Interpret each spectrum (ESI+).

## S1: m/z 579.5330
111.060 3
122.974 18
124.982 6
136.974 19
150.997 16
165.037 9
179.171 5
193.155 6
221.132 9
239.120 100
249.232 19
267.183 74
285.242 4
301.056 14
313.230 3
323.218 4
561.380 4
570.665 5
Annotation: The ion is C37H71O4+. This scan alone may not settle the call. RT 24.1 min.

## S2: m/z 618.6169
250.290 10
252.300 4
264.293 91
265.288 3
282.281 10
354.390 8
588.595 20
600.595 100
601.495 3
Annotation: The ion is C41H80NO2+. This scan alone may not settle the call. Much of the strong signal is not assigned to this ion. RT 24.8 min.

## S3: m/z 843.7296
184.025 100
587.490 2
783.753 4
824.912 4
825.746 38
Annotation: The ion is C49H100N2O6P+. This scan alone may not settle the call. RT 25.1 min.

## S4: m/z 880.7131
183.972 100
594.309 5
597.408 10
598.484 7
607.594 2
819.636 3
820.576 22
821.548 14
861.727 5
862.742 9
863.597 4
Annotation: Ion formula probably C52H99NO7P+. This scan alone may not settle the call. Much of the strong signal is not assigned to this ion. RT 24.8 min.

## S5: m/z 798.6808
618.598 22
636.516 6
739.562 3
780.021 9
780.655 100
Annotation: The ion is C47H92NO8+. This scan alone may not settle the call. RT 24.0 min.

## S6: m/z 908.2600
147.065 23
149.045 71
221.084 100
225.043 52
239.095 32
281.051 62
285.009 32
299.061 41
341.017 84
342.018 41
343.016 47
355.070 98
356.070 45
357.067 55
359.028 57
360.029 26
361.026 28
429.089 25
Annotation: By mass alone: 149.045 C5H9O5+, 147.065 C6H11O4+. Formula: undetermined. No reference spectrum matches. RT 24.0 min.

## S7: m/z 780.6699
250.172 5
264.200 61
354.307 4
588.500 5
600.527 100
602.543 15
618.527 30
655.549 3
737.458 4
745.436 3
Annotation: The ion is C47H90NO7+. This scan alone may not settle the call. RT 24.0 min.

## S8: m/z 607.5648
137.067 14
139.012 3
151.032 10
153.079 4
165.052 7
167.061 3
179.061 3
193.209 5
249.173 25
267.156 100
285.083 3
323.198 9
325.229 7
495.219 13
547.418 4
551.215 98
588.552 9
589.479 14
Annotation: The ion is C39H75O4+. This scan alone may not settle the call. RT 25.1 min.

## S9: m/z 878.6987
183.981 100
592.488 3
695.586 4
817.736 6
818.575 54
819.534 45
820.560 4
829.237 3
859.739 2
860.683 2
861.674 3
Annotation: Ion formula probably C52H97NO7P+. This scan alone may not settle the call. Much of the strong signal is not assigned to this ion. RT 24.1 min.

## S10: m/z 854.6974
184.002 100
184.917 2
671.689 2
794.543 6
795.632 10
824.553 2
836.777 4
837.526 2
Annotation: Ion formula probably C50H97NO7P+. This scan alone may not settle the call. RT 24.1 min.

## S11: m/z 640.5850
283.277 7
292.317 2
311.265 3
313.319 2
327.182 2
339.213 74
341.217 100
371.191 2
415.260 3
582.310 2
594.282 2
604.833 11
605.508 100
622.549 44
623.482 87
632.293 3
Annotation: Ion formula probably C39H78NO5+. This scan alone may not settle the call. RT 24.3 min.

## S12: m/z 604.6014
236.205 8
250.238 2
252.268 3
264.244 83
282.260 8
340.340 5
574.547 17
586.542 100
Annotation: The ion is C40H78NO2+. This scan alone may not settle the call. Much of the strong signal is not assigned to this ion. RT 24.5 min.

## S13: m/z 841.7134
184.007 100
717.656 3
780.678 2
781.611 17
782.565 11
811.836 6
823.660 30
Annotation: Likely the lipid SM 44:2;O2 (C49H97N2O6P, [M+H]+). This scan alone may not settle the call. RT 24.2 min.

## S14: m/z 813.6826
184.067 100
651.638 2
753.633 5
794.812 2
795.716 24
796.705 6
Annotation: The ion is C47H94N2O6P+. This scan alone may not settle the call. Much of the strong signal is not assigned to this ion. RT 23.9 min.

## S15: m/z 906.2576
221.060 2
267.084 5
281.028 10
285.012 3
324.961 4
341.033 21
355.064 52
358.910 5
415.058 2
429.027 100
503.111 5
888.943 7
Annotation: Likely siloxane background ion. This scan alone may not settle the call. RT 24.1 min.

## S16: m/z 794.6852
264.274 61
368.390 3
602.591 5
614.589 100 C41H76NO2+
616.613 16
632.603 29
Annotation: Likely the lipid HexCer 42:1;O2 (C48H93NO8, [M+H-H2O]+). This scan alone may not settle the call. RT 24.4 min.

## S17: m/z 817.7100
184.000 100 C3H7NO6P+
184.974 29
185.985 10
799.583 30
Annotation: C47H98N2O6P+; most likely C47H97N2O6P as [M+H]+. No structure assigned. This scan alone may not settle the call. RT 24.2 min.

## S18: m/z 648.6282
441.276 8
442.306 17
443.298 3
592.424 12
593.403 4
612.525 3
630.596 100 C42H78O3+•
631.610 7
Annotation: Ion formula probably C42H82NO3+. This scan alone may not settle the call. RT 24.6 min.

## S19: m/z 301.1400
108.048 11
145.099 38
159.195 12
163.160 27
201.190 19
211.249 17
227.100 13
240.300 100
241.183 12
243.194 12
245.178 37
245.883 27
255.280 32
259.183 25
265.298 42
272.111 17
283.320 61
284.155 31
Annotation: The ion is C16H22NaO4+. Another ion of the same compound would help confirm this. RT 24.5 min.

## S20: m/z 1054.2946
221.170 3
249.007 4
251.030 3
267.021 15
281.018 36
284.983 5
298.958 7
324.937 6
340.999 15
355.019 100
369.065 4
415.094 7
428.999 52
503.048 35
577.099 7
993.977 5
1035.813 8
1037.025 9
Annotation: Likely siloxane background ion. This scan alone may not settle the call. RT 25.2 min.

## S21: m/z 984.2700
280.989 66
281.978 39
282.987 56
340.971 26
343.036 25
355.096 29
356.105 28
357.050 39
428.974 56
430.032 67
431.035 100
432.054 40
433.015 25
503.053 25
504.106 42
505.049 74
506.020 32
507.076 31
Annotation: Likely siloxane background ion. This scan alone may not settle the call. RT 24.6 min.

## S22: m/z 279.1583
149.023 100 C8H5O3+
Annotation: C16H23O4+; most likely C16H22O4 as [M+H]+. No structure assigned. RT 24.7 min.
Structure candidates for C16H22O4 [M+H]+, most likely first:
  Dibutyl phthalate, CCCCOC(=O)c1ccccc1C(=O)OCCCC (27%)
  Diisobutyl phthalate, CC(C)COC(=O)c1ccccc1C(=O)OCC(C)C (6%)
  Octyl hydrogen phthalate, CCCCCCCCOC(=O)c1ccccc1C(=O)O (5%)
  something else (62%)

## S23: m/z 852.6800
125.000 2
184.073 100 C5H15NO4P+
852.689 17 precursor
Annotation: Likely the lipid PC O-42:4 (C50H94NO7P, [M+H]+). RT 24.1 min.

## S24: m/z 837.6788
146.982 11 C2H5NaO4P+
614.623 2
632.635 2
654.615 100 C42H81NNaO2+
778.608 48 C44H86NNaO6P+ (C3H9N lost)
837.682 5 precursor
Annotation: Likely the lipid SM 42:1;O2 (C47H95N2O6P, [M+Na]+). RT 24.3 min.

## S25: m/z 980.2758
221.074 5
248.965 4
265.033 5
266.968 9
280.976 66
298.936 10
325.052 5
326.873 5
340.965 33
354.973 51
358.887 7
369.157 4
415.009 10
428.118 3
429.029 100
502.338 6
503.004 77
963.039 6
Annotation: Likely siloxane background ion. This scan alone may not settle the call. RT 24.7 min.

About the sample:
Mass spectrometer: LTQ Velos ETD
Method: LC-MS/MS lipidomics, positive mode
Run type: pooled QC
Dataset: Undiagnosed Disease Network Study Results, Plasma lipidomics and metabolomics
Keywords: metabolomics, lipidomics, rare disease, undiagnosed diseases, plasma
